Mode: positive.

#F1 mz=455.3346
455.3349 : 999 C24H48NaO6+ (precursor) | 115.0367 : 417 C3H8NaO3+ | 363.2875 : 26 C21H40NaO3+ loss of C3H8O3
Assignment: Likely formula C24H48O6 ([M+Na]+, ion C24H48NaO6+). RT = 7.0 min

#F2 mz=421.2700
155.0107 : 999 C3H8O5P+ | 98.9844 : 339 H4O4P+ | 296.1318 : 192 | 109.1013 : 190 C8H13+ | 81.0701 : 187 C6H9+ | 57.0704 : 182 C4H9+ | 95.0857 : 176 C7H11+ | 71.0860 : 171 C5H11+ | 339.2198 : 122 | 69.0704 : 76 C5H9+ | 97.1013 : 72 C7H13+ | 89.0419 : 69 | 83.0858 : 64 C6H11+ | 55.0549 : 57 C4H7+
Assignment: Best ion formula, uncertain: C21H42O6P+. A better scan would help confirm this. RT = 7.0 min.
Possible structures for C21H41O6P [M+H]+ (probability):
26% CPA(18:0/0:0), CCCCCCCCCCCCCCCCCC(=O)OCC1COP(=O)(O)O1
74% not listed

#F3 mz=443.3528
123.0443 : 999 C7H7O2+ | 165.0913 : 566 C10H13O2+ | 182.0817 : 111 | 81.0702 : 110 C6H9+ | 95.0857 : 94 C7H11+ | 111.0442 : 92 C6H7O2+ | 149.0969 : 92 C10H13O+ | 165.0548 : 91 C9H9O3+ | 136.0761 : 87 | 137.0601 : 50 C8H9O2+ | 109.1014 : 47 C8H13+ | 205.1231 : 46 C13H17O2+ | 69.0704 : 44 C5H9+ | 163.1115 : 40
Assignment: Best ion formula, uncertain: C29H47O3+. RT = 7.1 min.
Possible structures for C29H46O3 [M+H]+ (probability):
10% CC(C)=CCCC(C)=CCCC(C)=CCCC(C)(O)CCc1c(C)c(C)c(O)c(O)c1C
10% CC(C)=CCCC(C)=CCCC(C)=CCCC(C)(O)CCc1c(C)c(O)c(C)c(C)c1O
10% CC(C)=CCCC(C)=CCCC(C)=CCCC(C)(O)CCc1c(C)c(C)c(C)c(O)c1O
4% CCC(C)=CCCC(C)=CCCC(C)=CCC(C)(O)CCc1c(C)c(O)c(C)c(C)c1O
66% not listed

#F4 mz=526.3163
184.0737 : 999 C5H15NO4P+ | 104.1072 : 848 C5H14NO+ | 341.3060 : 799 C21H41O3+ | 88.0396 : 510 C3H6NO2+ | 106.0501 : 315 C3H8NO3+ | 155.0107 : 280 C3H8O5P+ | 185.0775 : 280 | 86.0967 : 202 C5H12N+ | 105.1105 : 197 | 71.0860 : 138 C5H11+ | 57.0705 : 121 C4H9+ | 342.3100 : 100 | 60.0449 : 95 C2H6NO+ | 85.1014 : 94 C6H13+
Assignment: A weak lead: LPS 18:0, C24H48NO9P, [M+H]+. RT = 7.1 min

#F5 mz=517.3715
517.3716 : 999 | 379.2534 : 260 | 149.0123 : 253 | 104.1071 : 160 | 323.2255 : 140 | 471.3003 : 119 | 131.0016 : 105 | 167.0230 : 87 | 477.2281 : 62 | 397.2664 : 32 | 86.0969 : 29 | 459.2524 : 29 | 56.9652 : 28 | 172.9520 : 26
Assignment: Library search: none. No confident formula. Low-mass fragments fit 104.1071 C5H14NO+, 86.0969 C5H12N+. Commonly read as 104.1071 (choline), though other structures fit. RT = 7.0 min

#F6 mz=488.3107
445.2696 : 999 C21H43NaO6P+ loss of C2H5N | 176.9924 : 331 C3H7NaO5P+ | 488.3115 : 223 C23H48NNaO6P+ (precursor) | 195.0038 : 55 C3H9NaO6P+ | 268.2542 : 53 | 53.9006 : 38
Assignment: Likely formula C23H48NO6P ([M+Na]+, ion C23H48NNaO6P+). Class: Glycerophospholipids. RT = 7.0 min

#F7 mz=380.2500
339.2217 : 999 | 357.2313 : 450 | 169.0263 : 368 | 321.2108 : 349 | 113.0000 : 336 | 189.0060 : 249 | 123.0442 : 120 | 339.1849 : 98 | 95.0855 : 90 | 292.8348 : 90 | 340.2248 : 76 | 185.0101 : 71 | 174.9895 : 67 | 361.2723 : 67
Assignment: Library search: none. No confident formula. Low-mass fragments fit 123.0442 C7H7O2+, 95.0855 C7H11+. RT = 6.9 min

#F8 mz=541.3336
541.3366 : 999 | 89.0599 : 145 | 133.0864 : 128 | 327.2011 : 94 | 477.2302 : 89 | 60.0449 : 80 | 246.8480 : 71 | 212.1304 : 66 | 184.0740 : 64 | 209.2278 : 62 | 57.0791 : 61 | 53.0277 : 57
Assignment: Best ion formula, uncertain: C25H51NO9P+. What was isolated is the M+1 isotope of that ion. RT = 6.9 min

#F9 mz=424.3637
89.0598 : 999 | 239.1492 : 796 C10H23O6+ | 133.0861 : 640 | 177.1126 : 102 | 151.0975 : 28 | 107.0699 : 27 | 364.9159 : 26 | 392.3702 : 24 | 270.9631 : 23 | 104.0125 : 22 | 173.9183 : 22
Assignment: Likely Laureth-5, CCCCCCCCCCCCOCCOCCOCCOCCOCCO or a close isomer (C22H46O6, [M+NH4]+). Class: Organooxygen compounds. RT = 7.0 min.
Possible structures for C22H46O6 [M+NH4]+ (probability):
48% Laureth-5, CCCCCCCCCCCCOCCOCCOCCOCCOCCO
17% CCCCCCCCCCC(C)OCCOCCOCCOCCOCCO
9% CCCCCCCCCC(CC)OCCOCCOCCOCCOCCO
4% CCCCCCCC(CCCC)OCCOCCOCCOCCOCCO
22% not listed

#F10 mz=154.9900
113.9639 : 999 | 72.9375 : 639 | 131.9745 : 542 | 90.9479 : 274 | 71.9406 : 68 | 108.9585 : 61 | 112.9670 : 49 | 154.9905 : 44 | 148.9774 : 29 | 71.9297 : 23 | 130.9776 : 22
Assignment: Likely inorganic or metal-containing ion. RT = 7.1 min

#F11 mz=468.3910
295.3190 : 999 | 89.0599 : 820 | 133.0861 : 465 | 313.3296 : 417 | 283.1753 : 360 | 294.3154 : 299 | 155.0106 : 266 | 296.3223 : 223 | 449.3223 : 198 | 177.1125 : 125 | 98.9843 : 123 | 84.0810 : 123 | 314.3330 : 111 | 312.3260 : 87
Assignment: Best ion formula, uncertain: C24H54NO7+. A better scan would help confirm this. RT = 7.0 min

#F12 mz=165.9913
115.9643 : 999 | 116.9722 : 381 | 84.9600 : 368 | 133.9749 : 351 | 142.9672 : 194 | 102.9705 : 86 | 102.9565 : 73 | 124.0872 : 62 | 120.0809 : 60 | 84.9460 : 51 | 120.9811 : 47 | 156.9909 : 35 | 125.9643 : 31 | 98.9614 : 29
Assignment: Likely inorganic or metal-containing ion. RT = 7.1 min

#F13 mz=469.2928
89.0599 : 999 C4H9O2+ | 155.0106 : 662 C3H8O5P+ | 133.0862 : 622 C6H13O3+ | 283.1751 : 399 | 98.9843 : 289 H4O4P+ | 296.3227 : 188 | 177.1122 : 139 C8H17O4+ | 294.3155 : 112 | 295.3191 : 97 | 284.1786 : 87 | 173.0216 : 84 C3H10O6P+ | 229.0480 : 78 C6H14O7P+ | 314.3322 : 64 | 62.0606 : 63
Assignment: A weak lead: LPG O-16:1, C22H45O8P, [M+H]+. RT = 7.0 min

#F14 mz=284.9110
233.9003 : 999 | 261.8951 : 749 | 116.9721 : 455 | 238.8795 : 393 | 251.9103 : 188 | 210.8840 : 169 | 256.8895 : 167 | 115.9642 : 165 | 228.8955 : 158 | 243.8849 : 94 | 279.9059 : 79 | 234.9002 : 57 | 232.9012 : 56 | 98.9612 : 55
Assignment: Likely inorganic or metal-containing ion. RT = 7.1 min

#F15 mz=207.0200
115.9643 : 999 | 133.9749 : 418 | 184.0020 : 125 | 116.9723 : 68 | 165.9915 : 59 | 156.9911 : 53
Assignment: Likely inorganic or metal-containing ion. A better scan would help confirm this. RT = 7.1 min

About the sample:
Organism: Mus musculus
Mass spectrometer: Q Exactive
This injection: extract: methanol-water (1:1); method: reverse phase C18, positive ESI, Q Exactive; material: caecum
Data set: ABX 3D Mouse Plates 1-16
MassIVE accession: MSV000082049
